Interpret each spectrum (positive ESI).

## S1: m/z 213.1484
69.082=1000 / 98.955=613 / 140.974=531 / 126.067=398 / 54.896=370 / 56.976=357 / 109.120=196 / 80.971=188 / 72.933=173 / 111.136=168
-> Ion formula probably C12H21O3+. Much of the strong signal is not assigned to this ion. Elutes at 166 s.

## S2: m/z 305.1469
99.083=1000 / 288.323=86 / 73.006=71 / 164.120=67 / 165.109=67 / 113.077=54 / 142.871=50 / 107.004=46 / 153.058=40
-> Ion formula probably C14H22N2NaO4+. This ion alone may not settle the call. Much of the strong signal is not assigned to this ion. Elutes at 167 s.

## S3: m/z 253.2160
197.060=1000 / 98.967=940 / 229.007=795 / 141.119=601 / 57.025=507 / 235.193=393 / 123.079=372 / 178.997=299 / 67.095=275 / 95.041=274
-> Not annotated. Elutes at 167 s.

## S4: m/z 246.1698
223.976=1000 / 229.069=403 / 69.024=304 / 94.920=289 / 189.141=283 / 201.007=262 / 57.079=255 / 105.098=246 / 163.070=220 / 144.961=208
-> Ion formula probably C12H24NO4+. Much of the strong signal is not assigned to this ion. Elutes at 167 s.

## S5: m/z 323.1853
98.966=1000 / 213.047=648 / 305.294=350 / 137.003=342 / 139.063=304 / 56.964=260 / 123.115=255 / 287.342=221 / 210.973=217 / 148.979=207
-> Ion formula probably C18H27O5+. Much of the strong signal is not assigned to this ion. Elutes at 167 s.

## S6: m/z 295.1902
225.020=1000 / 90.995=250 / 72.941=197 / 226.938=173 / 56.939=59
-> Reads as siloxane background ion. This scan alone may not settle the call. Confidence 0.93. Elutes at 168 s.

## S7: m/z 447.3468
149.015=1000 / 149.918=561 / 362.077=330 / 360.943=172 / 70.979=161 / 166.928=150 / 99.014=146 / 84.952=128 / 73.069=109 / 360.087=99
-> Ion formula probably C28H47O4+. This scan alone may not settle the call. Much of the strong signal is not assigned to this ion. Elutes at 168 s.

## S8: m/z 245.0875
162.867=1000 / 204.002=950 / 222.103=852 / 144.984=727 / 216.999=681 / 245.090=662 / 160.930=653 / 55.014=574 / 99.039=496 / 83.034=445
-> Losses from the precursor: C6H10O5 to 83.034. Elutes at 168 s.

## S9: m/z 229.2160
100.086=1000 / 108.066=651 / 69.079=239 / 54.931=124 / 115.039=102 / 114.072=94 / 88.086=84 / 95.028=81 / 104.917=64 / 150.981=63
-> Unassigned. Elutes at 168 s.

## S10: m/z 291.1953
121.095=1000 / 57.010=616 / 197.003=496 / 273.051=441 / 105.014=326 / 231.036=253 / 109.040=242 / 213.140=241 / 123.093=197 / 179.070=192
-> Ion formula probably C18H27O3+. Much of the strong signal is not assigned to this ion. Elutes at 168 s.

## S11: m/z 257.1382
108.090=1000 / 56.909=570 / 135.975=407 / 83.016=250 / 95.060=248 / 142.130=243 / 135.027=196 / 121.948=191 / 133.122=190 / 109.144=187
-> No annotation. Elutes at 168 s.

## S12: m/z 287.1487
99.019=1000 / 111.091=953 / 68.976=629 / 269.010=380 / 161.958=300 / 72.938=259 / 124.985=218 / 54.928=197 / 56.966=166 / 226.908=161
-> No confident match or formula. Elutes at 170 s.

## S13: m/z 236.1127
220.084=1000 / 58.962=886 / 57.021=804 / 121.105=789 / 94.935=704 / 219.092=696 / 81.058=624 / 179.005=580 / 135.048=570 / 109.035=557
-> Unassigned. Elutes at 170 s.

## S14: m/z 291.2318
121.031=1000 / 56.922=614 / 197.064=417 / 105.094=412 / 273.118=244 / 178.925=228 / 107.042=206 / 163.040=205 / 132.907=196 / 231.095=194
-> Ion formula probably C19H31O2+. Much of the strong signal is not assigned to this ion. Elutes at 170 s.

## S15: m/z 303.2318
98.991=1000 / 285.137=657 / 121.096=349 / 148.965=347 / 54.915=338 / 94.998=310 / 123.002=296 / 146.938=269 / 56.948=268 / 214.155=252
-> Ion formula probably C20H31O2+. Much of the strong signal is not assigned to this ion. Elutes at 171 s.

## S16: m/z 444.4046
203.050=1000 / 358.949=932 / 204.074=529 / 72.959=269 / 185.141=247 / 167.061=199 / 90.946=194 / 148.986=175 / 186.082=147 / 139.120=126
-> Ion formula probably C26H54NO4+. Much of the strong signal is not assigned to this ion. Elutes at 171 s.

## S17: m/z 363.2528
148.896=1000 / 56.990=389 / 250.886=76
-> Ion formula probably C22H35O4+. Much of the strong signal is not assigned to this ion. Elutes at 171 s.

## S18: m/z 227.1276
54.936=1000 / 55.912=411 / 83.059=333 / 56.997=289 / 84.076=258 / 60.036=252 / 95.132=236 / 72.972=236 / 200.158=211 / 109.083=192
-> The ion is C12H19O4+. This scan alone may not settle the call. Much of the strong signal is not assigned to this ion. Elutes at 171 s.

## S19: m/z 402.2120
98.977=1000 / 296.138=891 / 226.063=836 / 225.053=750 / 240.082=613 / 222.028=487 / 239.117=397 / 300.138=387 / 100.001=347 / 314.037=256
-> Reads as siloxane background ion. This scan alone may not settle the call. Confidence 0.93. Elutes at 171 s.

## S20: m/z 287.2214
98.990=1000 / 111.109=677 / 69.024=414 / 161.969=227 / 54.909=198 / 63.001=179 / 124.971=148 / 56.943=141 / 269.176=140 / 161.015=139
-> Ion formula probably C16H31O4+. Much of the strong signal is not assigned to this ion. Elutes at 171 s.

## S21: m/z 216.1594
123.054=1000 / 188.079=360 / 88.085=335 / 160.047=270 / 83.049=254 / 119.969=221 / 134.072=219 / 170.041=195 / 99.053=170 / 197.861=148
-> Ion formula probably C11H22NO3+. Much of the strong signal is not assigned to this ion. Elutes at 171 s.

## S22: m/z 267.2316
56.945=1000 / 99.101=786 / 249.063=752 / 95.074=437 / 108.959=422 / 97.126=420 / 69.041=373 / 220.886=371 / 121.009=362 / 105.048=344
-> Not annotated. Elutes at 172 s.

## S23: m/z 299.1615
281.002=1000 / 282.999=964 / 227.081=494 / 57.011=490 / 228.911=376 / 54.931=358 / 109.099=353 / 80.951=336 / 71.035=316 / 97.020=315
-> Not annotated. Elutes at 172 s.

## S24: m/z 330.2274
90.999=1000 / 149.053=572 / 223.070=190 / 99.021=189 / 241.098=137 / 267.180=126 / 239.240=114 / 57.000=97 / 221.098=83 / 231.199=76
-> Ion formula probably C17H32NO5+. This scan alone may not settle the call. Much of the strong signal is not assigned to this ion. Elutes at 172 s.

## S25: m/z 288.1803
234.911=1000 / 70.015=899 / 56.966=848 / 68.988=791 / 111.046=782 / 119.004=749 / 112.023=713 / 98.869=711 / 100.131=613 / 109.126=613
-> No confident match or formula. Elutes at 172 s.

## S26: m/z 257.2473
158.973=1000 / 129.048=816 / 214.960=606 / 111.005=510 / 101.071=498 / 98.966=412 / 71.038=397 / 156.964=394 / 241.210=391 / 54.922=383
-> Ion formula probably C16H33O2+. Much of the strong signal is not assigned to this ion. Elutes at 172 s.

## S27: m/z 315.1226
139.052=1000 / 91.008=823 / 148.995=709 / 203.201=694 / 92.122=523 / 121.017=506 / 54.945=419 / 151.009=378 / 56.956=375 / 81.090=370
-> No confident match or formula. Elutes at 173 s.

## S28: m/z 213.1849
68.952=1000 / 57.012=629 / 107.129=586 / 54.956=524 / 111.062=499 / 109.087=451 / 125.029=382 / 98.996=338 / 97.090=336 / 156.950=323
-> Ion formula probably C13H25O2+. Much of the strong signal is not assigned to this ion. Elutes at 174 s.

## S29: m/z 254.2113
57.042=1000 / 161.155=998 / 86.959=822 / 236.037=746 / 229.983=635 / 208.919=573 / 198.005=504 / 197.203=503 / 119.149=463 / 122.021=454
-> Ion formula probably C15H28NO2+. Elutes at 175 s.

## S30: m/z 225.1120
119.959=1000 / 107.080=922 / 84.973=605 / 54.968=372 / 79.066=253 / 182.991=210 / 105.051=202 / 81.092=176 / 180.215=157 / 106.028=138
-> The ion is C12H17O4+. This scan alone may not settle the call. Much of the strong signal is not assigned to this ion. Elutes at 175 s.

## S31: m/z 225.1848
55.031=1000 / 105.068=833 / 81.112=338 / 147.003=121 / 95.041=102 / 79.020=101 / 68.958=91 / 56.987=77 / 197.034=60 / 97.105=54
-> The ion is C14H25O2+. This scan alone may not settle the call. Elutes at 175 s.

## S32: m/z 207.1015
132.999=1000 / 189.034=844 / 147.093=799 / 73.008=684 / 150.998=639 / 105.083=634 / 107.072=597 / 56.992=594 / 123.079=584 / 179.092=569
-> Ion formula probably C12H15O3+. This ion alone may not settle the call. Much of the strong signal is not assigned to this ion. Elutes at 175 s.

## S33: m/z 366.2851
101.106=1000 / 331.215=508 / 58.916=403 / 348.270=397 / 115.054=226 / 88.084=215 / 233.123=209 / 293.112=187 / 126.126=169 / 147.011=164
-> No annotation. Elutes at 175 s.

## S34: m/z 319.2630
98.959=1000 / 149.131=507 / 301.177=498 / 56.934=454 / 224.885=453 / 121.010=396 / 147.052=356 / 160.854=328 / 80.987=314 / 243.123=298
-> Ion formula probably C21H35O2+. Elutes at 176 s.

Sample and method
Organism: Homo sapiens
Instrument: Orbitrap Eclipse
Sample metadata: method: MS/MS in quadrupole linear ion trap; material: plasma (NIST SRM 1950 reference material)
Dataset: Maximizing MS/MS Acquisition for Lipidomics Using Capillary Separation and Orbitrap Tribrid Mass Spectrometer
